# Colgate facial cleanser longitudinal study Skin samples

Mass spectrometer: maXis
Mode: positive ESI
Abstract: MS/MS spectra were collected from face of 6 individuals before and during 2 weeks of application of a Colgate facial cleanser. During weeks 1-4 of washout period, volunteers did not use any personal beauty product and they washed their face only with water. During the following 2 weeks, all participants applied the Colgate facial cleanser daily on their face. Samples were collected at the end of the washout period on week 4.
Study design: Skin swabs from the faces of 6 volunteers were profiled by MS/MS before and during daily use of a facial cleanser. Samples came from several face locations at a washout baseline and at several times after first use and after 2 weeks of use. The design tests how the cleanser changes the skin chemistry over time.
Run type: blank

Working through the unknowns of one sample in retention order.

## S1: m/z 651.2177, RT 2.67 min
peak_list = {209.1248: 19, 309.1368: 10, 337.0670: 11, 337.1046: 100, 337.6923: 5, 338.0994: 13, 413.0718: 5, 415.1191: (8, "C25H19O6+"), 430.9778: 5, 461.1242: (8, "C26H21O8+"), 522.9896: 8, 560.1771: 8, 571.4096: 12, 577.8314: 6, 597.9066: 10, 612.3207: 5, 649.4253: 7}
Assignment: Tentatively Diethylene glycol dibenzoate, O=C(OCCOCCOC(=O)c1ccccc1)c1ccccc1 (C18H18O5, [2M+Na]+). This ion alone may not settle the call.

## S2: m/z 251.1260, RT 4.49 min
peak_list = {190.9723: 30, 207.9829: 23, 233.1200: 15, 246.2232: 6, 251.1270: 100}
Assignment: Composition C12H20NaO4+; not identified further. This ion alone may not settle the call.

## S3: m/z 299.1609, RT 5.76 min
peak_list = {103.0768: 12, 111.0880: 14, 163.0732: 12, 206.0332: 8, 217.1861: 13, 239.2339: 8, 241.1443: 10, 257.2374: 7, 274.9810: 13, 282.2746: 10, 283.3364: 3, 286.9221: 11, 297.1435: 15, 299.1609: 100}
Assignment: Ion formula probably C17H24NaO3+. This ion alone may not settle the call.

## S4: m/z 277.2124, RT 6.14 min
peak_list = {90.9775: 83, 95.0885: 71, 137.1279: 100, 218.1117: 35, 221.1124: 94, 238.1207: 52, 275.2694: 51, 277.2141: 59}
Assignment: Ion formula probably C16H30NaO2+. This ion alone may not settle the call. Much of the strong signal is not assigned to this ion.

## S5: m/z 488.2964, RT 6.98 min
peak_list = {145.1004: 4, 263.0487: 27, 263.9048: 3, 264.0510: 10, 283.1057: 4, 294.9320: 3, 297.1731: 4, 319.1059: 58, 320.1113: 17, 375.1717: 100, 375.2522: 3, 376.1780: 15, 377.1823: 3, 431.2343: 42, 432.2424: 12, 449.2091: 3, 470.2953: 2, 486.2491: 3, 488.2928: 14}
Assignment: Ion formula probably C29H44O4P+. The selected precursor is its M+1 isotope peak.
